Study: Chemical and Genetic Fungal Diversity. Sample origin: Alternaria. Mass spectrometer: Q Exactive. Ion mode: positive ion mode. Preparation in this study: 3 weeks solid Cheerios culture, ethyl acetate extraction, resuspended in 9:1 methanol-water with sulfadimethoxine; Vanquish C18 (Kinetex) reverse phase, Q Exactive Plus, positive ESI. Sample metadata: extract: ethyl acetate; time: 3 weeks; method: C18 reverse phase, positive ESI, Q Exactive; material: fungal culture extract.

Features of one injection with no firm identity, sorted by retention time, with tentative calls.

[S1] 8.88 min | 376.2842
> 15 % at m/z 57.0701 [C4H9+] / 69.0698 [C5H9+] / 81.0697 [C6H9+] / 83.0853 [C6H11+] / 120.0441 [C7H6NO+] / 138.0547 [C7H8NO2+] / 157.1008 [C12H13+] / 251.1786.
≤ 15 % at m/z 55.0544 [C4H7+] / 67.0542 [C5H7+] / 71.0854 [C5H11+] / 95.0853 [C7H11+] / 105.0697 / 107.0853 [C8H11+] / 109.1010 [C8H13+] / 121.0476 / 121.1010 / 123.1165 [C9H15+] / 125.1322 [C9H17+] / 155.0852 [C12H11+] / 159.1165 [C12H15+] / 171.1165 [C13H15+] / 183.1164 [C14H15+] / 185.1322 / 197.1321 [C15H17+] / 199.1478 [C15H19+] / 209.1321 / 211.1478 / 213.1635 / 223.1478 / 225.1633 / 249.1633 / 250.1698 / 252.1863 / 253.1946 / 293.2259 [C22H29+ loss of CH9NO3].
Interpretation: [M+H]+ of C23H37NO3; a weak lead is 2-hexadecanoylaminobenzoic acid, CCCCCCCCCCCCCCCC(=O)Nc1ccccc1C(=O)O or something close to it. Likely class: Benzene and substituted derivatives.
Candidates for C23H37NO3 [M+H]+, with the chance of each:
- 2-hexadecanoylaminobenzoic acid, CCCCCCCCCCCCCCCC(=O)Nc1ccccc1C(=O)O, p=59%
- none of these, p=41%

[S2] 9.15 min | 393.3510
> 15 % at m/z 55.0545 [C4H7+] / 57.0701 [C4H9+] / 69.0698 [C5H9+] / 81.0697 [C6H9+] / 83.0853 [C6H11+] / 95.0853 [C7H11+] / 182.1173 / 393.3515 [C29H45+ precursor].
≤ 15 % at m/z 67.0542 [C5H7+] / 71.0855 [C5H11+] / 97.1010 [C7H13+] / 107.0853 [C8H11+] / 109.1010 [C8H13+] / 119.0852 [C9H11+] / 121.1010 / 133.1009 [C10H13+] / 143.0852 [C11H11+] / 145.1009 [C11H13+] / 147.1165 [C11H15+] / 157.1009 [C12H13+] / 159.1165 [C12H15+] / 173.0957 / 185.1320 [C14H17+] / 197.1321 [C15H17+] / 199.1478 [C15H19+] / 213.1634 [C16H21+] / 225.1632 [C17H21+] / 227.1426 / 249.1634 / 251.1788 [C19H23+] / 253.1941 [C19H25+] / 267.1739 / 268.1809 / 295.2408 [C22H31+ loss of C7H14] / 309.2568 [C23H33+ loss of C6H12] / 375.3037.
Interpretation: Best ion formula, uncertain: C29H45+.

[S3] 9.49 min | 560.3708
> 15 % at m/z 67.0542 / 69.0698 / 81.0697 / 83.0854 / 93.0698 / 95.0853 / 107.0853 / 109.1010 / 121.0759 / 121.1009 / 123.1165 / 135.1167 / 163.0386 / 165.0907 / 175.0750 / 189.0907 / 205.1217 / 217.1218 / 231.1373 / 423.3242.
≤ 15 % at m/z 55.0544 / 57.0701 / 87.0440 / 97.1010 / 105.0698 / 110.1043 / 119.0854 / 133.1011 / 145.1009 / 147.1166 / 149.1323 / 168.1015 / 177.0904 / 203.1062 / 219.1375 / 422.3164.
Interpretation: By mass alone: 165.0907 C10H13O2+, 149.1323 C11H17+, 147.1166 C11H15+, 145.1009 C11H13+, 135.1167 C10H15+, 133.1011 C10H13+, 123.1165 C9H15+, 121.0759 C7H9N2+, 119.0854 C9H11+, 109.1010 C8H13+, 107.0853 C8H11+, 105.0698 C8H9+, 97.1010 C7H13+, 95.0853 C7H11+, 93.0698 C7H9+, 87.0440 C4H7O2+, 83.0854 C6H11+, 81.0697 C6H9+, 69.0698 C5H9+, 67.0542 C5H7+, 57.0701 C4H9+, 55.0544 C4H7+. Ranked ion formulas (unconfirmed): C36H50NO4+ 0.14.

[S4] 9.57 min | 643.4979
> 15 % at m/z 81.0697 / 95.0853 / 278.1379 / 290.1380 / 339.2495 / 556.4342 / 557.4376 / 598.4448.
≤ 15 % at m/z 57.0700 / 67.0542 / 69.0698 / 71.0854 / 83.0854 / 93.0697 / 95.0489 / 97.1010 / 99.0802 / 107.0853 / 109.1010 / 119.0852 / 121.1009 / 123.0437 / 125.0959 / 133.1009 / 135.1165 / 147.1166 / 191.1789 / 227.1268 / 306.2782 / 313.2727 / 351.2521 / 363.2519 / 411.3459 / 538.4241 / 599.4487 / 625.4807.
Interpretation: By mass alone: 135.1165 C10H15+, 133.1009 C10H13+, 123.0437 C7H7O2+, 119.0852 C9H11+, 109.1010 C8H13+, 107.0853 C8H11+, 99.0802 C6H11O+, 97.1010 C7H13+, 95.0853 C7H11+, 93.0697 C7H9+, 83.0854 C6H11+, 81.0697 C6H9+, 71.0854 C5H11+, 69.0698 C5H9+, 67.0542 C5H7+, 57.0700 C4H9+.

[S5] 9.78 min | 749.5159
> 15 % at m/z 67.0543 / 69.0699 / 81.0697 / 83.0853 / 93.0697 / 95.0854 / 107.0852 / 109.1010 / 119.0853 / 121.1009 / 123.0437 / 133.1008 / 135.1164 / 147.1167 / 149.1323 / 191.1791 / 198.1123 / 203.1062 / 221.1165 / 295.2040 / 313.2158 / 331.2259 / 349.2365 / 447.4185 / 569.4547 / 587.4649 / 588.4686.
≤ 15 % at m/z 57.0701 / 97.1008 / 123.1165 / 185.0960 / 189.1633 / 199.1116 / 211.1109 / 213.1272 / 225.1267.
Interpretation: Neutral losses: C6H10O5 to 587.4649, C6H12O6 to 569.4547. By mass alone: 149.1323 C11H17+, 147.1167 C11H15+, 135.1164 C10H15+, 133.1008 C10H13+, 123.1165 C9H15+, 123.0437 C7H7O2+, 119.0853 C9H11+, 109.1010 C8H13+, 107.0852 C8H11+, 97.1008 C7H13+, 95.0854 C7H11+, 93.0697 C7H9+, 83.0853 C6H11+, 81.0697 C6H9+, 69.0699 C5H9+, 67.0543 C5H7+, 57.0701 C4H9+.

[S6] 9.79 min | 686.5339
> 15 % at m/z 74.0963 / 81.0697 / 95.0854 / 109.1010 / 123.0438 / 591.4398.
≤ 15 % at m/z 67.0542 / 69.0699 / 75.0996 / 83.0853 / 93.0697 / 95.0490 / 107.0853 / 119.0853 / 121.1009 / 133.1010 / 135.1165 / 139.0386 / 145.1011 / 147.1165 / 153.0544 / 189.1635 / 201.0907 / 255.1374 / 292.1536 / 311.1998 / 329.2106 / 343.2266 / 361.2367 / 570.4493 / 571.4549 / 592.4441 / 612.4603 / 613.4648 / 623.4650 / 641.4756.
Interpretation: Ranked ion formulas (unconfirmed): C42H72NO6+ 0.89. If C42H72NO6+: fragment formulas: 641.4756 C40H65O6+, 623.4650 C40H63O5+, 612.4603 C38H62NO5+, 591.4398 C39H59O4+, 570.4493 C36H60NO4+, 361.2367 C22H33O4+, 343.2266 C22H31O3+, 329.2106 C21H29O3+, 311.1998 C21H27O2+, 292.1536 C16H22NO4+, 255.1374 C17H19O2+, 201.0907 C13H13O2+, 189.1635 C14H21+, 153.0544 C8H9O3+, 147.1165 C11H15+, 145.1011 C11H13+, 139.0386 C7H7O3+, 135.1165 C10H15+, 133.1010 C10H13+, 123.0438 C7H7O2+, 119.0853 C9H11+, 109.1010 C8H13+, 107.0853 C8H11+, 95.0854 C7H11+, 95.0490 C6H7O+, 93.0697 C7H9+, 83.0853 C6H11+, 81.0697 C6H9+, 69.0699 C5H9+, 67.0542 C5H7+.

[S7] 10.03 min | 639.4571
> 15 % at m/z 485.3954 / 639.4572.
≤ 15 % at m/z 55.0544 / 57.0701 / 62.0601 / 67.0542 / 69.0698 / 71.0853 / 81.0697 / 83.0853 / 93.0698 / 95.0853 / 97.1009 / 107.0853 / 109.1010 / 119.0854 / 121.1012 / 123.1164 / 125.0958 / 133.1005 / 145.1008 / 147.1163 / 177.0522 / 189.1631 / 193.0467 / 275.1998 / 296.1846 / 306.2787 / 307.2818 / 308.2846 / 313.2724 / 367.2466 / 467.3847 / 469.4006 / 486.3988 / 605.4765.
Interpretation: By mass alone: 147.1163 C11H15+, 145.1008 C11H13+, 133.1005 C10H13+, 125.0958 C8H13O+, 123.1164 C9H15+, 119.0854 C9H11+, 109.1010 C8H13+, 107.0853 C8H11+, 97.1009 C7H13+, 95.0853 C7H11+, 93.0698 C7H9+, 83.0853 C6H11+, 81.0697 C6H9+, 71.0853 C5H11+, 69.0698 C5H9+, 67.0542 C5H7+, 62.0601 C2H8NO+, 57.0701 C4H9+, 55.0544 C4H7+.

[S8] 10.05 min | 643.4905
> 15 % at m/z 67.0542 [C5H7+] / 69.0698 [C5H9+] / 81.0697 [C6H9+] / 83.0853 [C6H11+] / 93.0697 [C7H9+] / 95.0489 [C6H7O+] / 95.0853 [C7H11+] / 105.0696 [C8H9+] / 107.0853 [C8H11+] / 109.1009 [C8H13+] / 119.0852 [C9H11+] / 121.1008 / 123.0437 [C7H7O2+] / 133.1008 [C10H13+] / 135.1166 [C10H15+] / 139.0386 [C7H7O3+] / 145.1008 [C11H13+] / 147.1164 [C11H15+] / 153.0542 [C8H9O3+] / 155.0699 [C8H11O3+] / 159.1164 [C12H15+] / 187.1476 [C14H19+] / 189.1633 [C14H21+] / 235.1316 [C14H19O3+] / 255.1371 [C17H19O2+] / 293.1890 [C21H25O+] / 306.2781 / 311.1997 [C21H27O2+] / 313.2186 / 325.2149 [C22H29O2+] / 343.2255 [C22H31O3+] / 361.2361 [C22H33O4+] / 471.4178 [C32H55O2+] / 625.4810 [C40H65O5+ loss of H2O].
≤ 15 % at m/z 157.1008 [C12H13+] / 201.1632 [C15H21+].
Interpretation: Best ion formula, uncertain: C40H67O6+. This scan alone may not settle the call.

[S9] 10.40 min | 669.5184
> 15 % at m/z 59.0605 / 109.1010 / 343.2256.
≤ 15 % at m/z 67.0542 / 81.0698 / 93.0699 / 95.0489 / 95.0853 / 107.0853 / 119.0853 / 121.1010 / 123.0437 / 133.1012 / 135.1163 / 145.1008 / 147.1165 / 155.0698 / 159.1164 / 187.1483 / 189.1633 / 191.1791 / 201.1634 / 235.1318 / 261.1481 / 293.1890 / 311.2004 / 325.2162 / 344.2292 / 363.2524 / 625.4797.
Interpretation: By mass alone: 123.0437 C7H7O2+, 109.1010 C8H13+, 95.0853 C7H11+, 81.0698 C6H9+, 59.0605 C2H7N2+. Ranked ion formulas (unconfirmed): C41H69N2O5+ 0.42.

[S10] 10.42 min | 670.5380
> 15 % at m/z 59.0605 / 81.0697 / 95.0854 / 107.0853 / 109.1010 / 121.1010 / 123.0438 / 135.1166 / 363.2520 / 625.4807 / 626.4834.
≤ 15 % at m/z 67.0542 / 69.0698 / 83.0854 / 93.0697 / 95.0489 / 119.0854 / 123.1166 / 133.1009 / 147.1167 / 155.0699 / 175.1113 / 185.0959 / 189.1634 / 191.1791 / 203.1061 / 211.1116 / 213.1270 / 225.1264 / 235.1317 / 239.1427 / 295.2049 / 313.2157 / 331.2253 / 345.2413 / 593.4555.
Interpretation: Neutral losses: C2H7N to 625.4807. By mass alone: 155.0699 C8H11O3+, 147.1167 C11H15+, 135.1166 C10H15+, 133.1009 C10H13+, 123.1166 C9H15+, 123.0438 C7H7O2+, 119.0854 C9H11+, 109.1010 C8H13+, 107.0853 C8H11+, 95.0854 C7H11+, 95.0489 C6H7O+, 93.0697 C7H9+, 83.0854 C6H11+, 81.0697 C6H9+, 69.0698 C5H9+, 67.0542 C5H7+, 59.0605 C2H7N2+.

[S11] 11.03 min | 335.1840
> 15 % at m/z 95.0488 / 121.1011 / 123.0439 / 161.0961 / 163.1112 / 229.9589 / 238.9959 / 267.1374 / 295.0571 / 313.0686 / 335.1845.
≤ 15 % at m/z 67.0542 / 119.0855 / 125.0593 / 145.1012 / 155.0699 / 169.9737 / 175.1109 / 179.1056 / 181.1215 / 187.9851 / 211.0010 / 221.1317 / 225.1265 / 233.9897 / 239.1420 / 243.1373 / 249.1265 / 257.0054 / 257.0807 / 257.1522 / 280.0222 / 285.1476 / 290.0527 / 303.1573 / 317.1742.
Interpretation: Neutral losses: H2O to 317.1742. By mass alone: 163.1112 C11H15O+, 155.0699 C8H11O3+, 145.1012 C11H13+, 123.0439 C7H7O2+, 119.0855 C9H11+, 95.0488 C6H7O+.

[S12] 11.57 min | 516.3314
> 15 % at m/z 266.1746 [C15H24NO3+] / 319.2260 [C20H31O3+].
≤ 15 % at m/z 93.0696 [C7H9+] / 109.0647 / 135.0804 [C9H11O+] / 137.0958 [C9H13O+] / 154.0497 [C7H8NO3+] / 177.1270 [C12H17O+] / 179.1434 / 198.1128 [C10H16NO3+] / 205.1584 [C14H21O+] / 210.1124 / 235.1690 [C15H23O2+] / 263.1635 / 273.2207 [C19H29O+] / 301.2161 [C20H29O2+] / 320.2298 / 330.1688 [C19H24NO4+] / 334.1998 [C19H28NO4+] / 352.2107 / 516.3281 [C30H46NO6+ precursor].
Interpretation: Likely formula C30H45NO6 ([M+H]+, ion C30H46NO6+).

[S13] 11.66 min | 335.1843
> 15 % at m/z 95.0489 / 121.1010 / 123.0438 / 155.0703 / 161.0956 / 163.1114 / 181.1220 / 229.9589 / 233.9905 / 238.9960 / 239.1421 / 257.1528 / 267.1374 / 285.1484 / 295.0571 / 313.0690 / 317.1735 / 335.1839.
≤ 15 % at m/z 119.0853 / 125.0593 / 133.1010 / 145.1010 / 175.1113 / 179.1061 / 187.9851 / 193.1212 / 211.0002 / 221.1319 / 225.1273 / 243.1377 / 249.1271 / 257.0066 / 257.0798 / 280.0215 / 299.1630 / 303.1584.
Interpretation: Neutral losses: H2O to 317.1735, CH4O to 303.1584, 2 H2O to 299.1630. By mass alone: 163.1114 C11H15O+, 155.0703 C8H11O3+, 145.1010 C11H13+, 133.1010 C10H13+, 125.0593 C7H9O2+, 123.0438 C7H7O2+, 119.0853 C9H11+, 95.0489 C6H7O+.

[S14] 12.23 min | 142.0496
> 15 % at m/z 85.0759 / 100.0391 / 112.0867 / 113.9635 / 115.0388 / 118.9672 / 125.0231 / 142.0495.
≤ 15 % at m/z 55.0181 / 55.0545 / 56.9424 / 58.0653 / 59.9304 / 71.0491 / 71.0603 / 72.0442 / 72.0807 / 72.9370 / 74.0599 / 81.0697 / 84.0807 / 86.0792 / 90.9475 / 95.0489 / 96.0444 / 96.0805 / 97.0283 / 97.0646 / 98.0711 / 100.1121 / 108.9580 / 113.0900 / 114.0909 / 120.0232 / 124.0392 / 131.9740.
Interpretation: Best ion formula, uncertain: C6H8NO3+.

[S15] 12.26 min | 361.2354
> 15 % at m/z 67.0541 [C5H7+] / 69.0698 [C5H9+] / 81.0696 [C6H9+] / 93.0698 [C7H9+] / 95.0490 [C6H7O+] / 95.0853 [C7H11+] / 105.0697 [C8H9+] / 107.0853 [C8H11+] / 109.1010 [C8H13+] / 119.0854 [C9H11+] / 121.1010 / 123.0438 [C7H7O2+] / 125.0594 [C7H9O2+] / 131.0854 [C10H11+] / 133.1007 [C10H13+] / 145.1009 [C11H13+] / 147.1164 [C11H15+] / 155.0697 [C8H11O3+] / 157.1006 [C12H13+] / 159.1166 [C12H15+] / 177.0904 [C11H13O2+] / 183.1166 [C14H15+] / 185.0960 [C13H13O+] / 187.1479 [C14H19+] / 189.1634 [C14H21+] / 201.1635 [C15H21+] / 203.1060 [C13H15O2+] / 235.1319 [C14H19O3+] / 283.2053 [C20H27O+ loss of C2H6O3] / 293.1889 [C21H25O+ loss of CH8O3] / 311.1990 [C21H27O2+ loss of CH6O2] / 325.2156 [C22H29O2+ loss of 2 H2O] / 329.2117 / 343.1885 / 343.2259 [C22H31O3+ loss of H2O] / 361.2394 [C22H33O4+ precursor].
Interpretation: Likely formula C22H32O4 ([M+H]+, ion C22H33O4+). Likely class: Prenol lipids.
